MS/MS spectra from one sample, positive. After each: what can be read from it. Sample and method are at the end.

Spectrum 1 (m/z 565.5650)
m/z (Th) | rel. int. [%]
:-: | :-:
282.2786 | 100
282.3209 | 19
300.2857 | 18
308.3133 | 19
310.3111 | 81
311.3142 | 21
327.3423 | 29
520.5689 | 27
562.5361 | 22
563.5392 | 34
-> Ion formula probably C36H73N2O2+. This scan alone may not settle the call. It comes off at 695 s.

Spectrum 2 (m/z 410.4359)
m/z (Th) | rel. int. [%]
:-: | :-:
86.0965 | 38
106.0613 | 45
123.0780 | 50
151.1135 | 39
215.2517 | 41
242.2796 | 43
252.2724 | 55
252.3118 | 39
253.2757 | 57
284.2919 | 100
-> Ion formula probably C27H56NO+. Some main peaks are unassigned, so the spectrum may be mixed. It comes off at 696 s.

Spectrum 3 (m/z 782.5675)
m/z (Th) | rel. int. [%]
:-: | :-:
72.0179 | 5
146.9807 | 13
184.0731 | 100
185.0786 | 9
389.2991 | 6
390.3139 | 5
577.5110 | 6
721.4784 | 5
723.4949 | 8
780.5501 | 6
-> Likely formula C44H80NO8P ([M+H]+, ion C44H81NO8P+). Likely class: Glycerophospholipids. Confidence 0.89. It comes off at 710 s.
Peak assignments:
723.4949 C41H72O8P+ (C3H9N lost)

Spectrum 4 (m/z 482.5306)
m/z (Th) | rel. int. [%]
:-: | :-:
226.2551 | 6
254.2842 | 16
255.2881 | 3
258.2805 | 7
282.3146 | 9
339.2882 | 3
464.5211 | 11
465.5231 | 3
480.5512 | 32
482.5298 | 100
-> Composition C32H68NO+; not identified further. This scan alone may not settle the call. It comes off at 714 s.

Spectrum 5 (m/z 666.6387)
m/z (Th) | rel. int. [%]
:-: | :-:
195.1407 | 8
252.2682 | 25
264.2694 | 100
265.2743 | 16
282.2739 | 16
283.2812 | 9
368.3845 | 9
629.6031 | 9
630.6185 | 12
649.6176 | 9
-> Likely formula C42H83NO4 ([M+H]+, ion C42H84NO4+). This scan alone may not settle the call. Confidence 0.76. It comes off at 716 s.
Peak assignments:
252.2682 C17H34N+
264.2694 C18H34N+
630.6185 C42H80NO2+ (2 H2O lost)

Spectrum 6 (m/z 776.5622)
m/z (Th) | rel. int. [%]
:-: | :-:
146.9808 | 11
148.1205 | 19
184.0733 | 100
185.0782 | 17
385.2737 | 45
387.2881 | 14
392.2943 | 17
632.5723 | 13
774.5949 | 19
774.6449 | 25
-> Ion formula probably C45H79NO7P+. Confidence 0.57. It comes off at 719 s.
Peak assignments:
385.2737 C25H37O3+
387.2881 C25H39O3+

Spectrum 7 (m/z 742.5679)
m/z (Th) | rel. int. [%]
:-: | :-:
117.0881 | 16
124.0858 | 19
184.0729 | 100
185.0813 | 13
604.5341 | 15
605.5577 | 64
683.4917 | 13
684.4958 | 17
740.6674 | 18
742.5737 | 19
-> Ion formula probably C40H82NNaO7P+. Another ion of the same compound would help confirm this. Confidence 0.61. It comes off at 719 s.
Peak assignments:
185.0813 C9H13O4+
684.4958 C36H72NNaO7P+ (C4H10 lost)
742.5737 precursor

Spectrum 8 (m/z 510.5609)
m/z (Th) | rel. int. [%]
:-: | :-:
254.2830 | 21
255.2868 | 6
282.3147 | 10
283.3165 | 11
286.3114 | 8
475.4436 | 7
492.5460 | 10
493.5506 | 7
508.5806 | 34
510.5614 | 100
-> Ion formula probably C34H72NO+. It comes off at 730 s.

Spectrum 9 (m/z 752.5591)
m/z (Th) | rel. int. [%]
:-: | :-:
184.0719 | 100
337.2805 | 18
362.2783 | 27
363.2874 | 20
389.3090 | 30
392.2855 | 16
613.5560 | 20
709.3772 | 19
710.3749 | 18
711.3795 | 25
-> Ion formula probably C43H79NO7P+. Likely class: Glycerophospholipids. Confidence 0.57. It comes off at 730 s.
Peak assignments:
363.2874 C23H39O3+
389.3090 C28H39N+•
613.5560 C41H73O3+

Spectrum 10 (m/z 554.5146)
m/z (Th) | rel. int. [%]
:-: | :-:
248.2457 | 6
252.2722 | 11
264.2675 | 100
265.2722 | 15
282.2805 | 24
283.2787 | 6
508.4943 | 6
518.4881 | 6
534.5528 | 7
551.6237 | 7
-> Probably Cer 34:1;O3, C34H67NO4, as [M+H]+. Confidence 0.74. It comes off at 730 s.
Peak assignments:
264.2675 C18H34N+
282.2805 C18H36NO+

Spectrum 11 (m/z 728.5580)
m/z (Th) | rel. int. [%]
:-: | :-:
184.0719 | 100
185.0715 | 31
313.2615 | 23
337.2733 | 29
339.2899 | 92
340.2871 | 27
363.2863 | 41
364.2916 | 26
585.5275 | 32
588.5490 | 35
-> Ion formula probably C41H79NO7P+. Likely class: Glycerophospholipids. Confidence 0.64. It comes off at 731 s.
Peak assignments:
337.2733 C21H37O3+
339.2899 C21H39O3+
588.5490 C35H75NO3P+

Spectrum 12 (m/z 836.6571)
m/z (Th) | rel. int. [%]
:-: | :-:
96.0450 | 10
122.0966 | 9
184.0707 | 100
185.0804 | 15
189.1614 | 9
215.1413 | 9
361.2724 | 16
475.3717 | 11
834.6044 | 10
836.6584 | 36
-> Ion formula probably C49H91NO7P+. This scan alone may not settle the call. It comes off at 734 s.

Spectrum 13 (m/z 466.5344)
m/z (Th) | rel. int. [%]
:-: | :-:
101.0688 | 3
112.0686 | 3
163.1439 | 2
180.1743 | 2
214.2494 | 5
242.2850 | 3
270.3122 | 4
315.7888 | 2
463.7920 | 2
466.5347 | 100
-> Ion formula probably C32H68N+. It comes off at 738 s.

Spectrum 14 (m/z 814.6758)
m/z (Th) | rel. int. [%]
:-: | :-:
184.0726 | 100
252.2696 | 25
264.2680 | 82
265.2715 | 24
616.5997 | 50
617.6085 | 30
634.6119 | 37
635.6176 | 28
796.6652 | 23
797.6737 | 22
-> Neutral losses: H2O to 796.6652, C6H12O6 to 634.6119. It comes off at 739 s.

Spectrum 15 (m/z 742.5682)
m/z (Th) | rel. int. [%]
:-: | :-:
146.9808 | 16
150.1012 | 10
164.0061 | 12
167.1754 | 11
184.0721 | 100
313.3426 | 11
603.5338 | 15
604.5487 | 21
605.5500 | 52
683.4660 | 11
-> Ion formula probably C40H82NNaO7P+. Another ion of the same compound would help confirm this. Confidence 0.63. It comes off at 742 s.
Peak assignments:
146.9808 C2H5NaO4P+

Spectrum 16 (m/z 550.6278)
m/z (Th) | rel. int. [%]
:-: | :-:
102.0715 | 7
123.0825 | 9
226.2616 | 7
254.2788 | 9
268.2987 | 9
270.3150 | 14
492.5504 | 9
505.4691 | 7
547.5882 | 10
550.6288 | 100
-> Ion formula probably C38H80N+. It comes off at 755 s.

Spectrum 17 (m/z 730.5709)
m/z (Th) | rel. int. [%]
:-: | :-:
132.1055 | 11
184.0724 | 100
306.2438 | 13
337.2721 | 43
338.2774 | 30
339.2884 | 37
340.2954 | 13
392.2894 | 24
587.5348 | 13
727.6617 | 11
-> Ion formula probably C41H81NO7P+. This scan alone may not settle the call. Confidence 0.78. It comes off at 755 s.
Peak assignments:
306.2438 C19H32NO2+
337.2721 C21H37O3+
339.2884 C21H39O3+
392.2894 C20H43NO4P+

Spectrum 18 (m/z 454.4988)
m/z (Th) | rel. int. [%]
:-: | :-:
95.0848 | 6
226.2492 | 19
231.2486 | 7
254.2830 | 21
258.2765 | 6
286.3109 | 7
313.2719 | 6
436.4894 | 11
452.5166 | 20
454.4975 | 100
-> Ion formula probably C30H64NO+. It comes off at 762 s.

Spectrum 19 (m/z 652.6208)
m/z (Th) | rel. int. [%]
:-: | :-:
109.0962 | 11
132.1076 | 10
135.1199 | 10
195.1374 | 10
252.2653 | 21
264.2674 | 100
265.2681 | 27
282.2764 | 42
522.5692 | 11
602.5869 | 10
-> Probably Cer 41:1;O3, C41H81NO4, as [M+H]+. It comes off at 762 s.

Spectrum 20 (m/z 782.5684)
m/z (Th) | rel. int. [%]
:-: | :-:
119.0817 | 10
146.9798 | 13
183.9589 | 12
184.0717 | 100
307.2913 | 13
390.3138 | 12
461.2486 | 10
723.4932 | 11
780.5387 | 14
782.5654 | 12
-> Probably PC 36:4, C44H80NO8P, as [M+H]+. Confidence 0.74. It comes off at 767 s.
Peak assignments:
723.4932 C41H72O8P+ (C3H9N lost)
782.5654 precursor

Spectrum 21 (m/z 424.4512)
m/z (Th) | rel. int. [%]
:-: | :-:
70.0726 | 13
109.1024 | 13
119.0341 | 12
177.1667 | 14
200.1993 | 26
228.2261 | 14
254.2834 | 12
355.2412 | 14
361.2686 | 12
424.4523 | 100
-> Ion formula probably C28H58NO+. It comes off at 777 s.

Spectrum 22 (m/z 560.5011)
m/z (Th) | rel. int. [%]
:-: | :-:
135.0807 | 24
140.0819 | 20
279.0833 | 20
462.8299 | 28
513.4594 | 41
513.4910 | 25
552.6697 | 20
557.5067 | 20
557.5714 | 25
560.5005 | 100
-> Composition C34H67NNaO3+; not identified further. Another ion of the same compound would help confirm this. Some main peaks are unassigned, so the spectrum may be mixed. It comes off at 780 s.

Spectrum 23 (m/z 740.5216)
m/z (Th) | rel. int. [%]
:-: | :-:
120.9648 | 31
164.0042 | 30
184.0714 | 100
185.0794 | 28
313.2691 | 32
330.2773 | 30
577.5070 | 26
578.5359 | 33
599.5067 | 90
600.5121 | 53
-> Composition C39H76NNaO8P+; not identified further. Likely class: Glycerophospholipids. Another ion of the same compound would help confirm this. Confidence 0.94. It comes off at 782 s.

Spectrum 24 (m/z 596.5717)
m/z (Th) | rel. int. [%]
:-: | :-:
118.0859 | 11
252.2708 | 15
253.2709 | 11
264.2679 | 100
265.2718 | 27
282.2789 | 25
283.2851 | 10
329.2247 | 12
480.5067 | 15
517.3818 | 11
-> By mass alone: 118.0859 C5H12NO2+. It comes off at 788 s.

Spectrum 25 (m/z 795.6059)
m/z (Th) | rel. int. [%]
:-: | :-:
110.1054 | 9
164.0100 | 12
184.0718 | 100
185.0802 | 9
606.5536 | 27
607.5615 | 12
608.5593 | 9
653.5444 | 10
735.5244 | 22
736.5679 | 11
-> Tentatively the lipid PC O-38:5 (C46H84NO7P, [M+H]+). What was isolated is the M+1 isotope of that ion. Confidence 0.59. It comes off at 789 s.

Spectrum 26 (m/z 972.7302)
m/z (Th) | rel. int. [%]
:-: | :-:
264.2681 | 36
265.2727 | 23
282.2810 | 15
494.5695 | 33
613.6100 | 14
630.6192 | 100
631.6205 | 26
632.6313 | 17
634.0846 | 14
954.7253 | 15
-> Probably Hex2Cer 42:2;O2, C54H101NO13, as [M+H]+. Confidence 0.74. It comes off at 796 s.
Peak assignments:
264.2681 C18H34N+
613.6100 C39H81O4+
630.6192 C42H80NO2+
632.6313 C42H82NO2+
954.7253 C54H100NO12+ (H2O lost)

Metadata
Study organism: Pseudomonas aeruginosa group
Acquired on: maXis
Study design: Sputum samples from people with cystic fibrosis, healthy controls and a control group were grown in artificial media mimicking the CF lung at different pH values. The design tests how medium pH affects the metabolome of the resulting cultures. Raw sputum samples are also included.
This injection: material: sputum culture in artificial CF medium; setting: pH 8.5; health: cystic fibrosis
Dataset: WinCF pH Experiments
Accession: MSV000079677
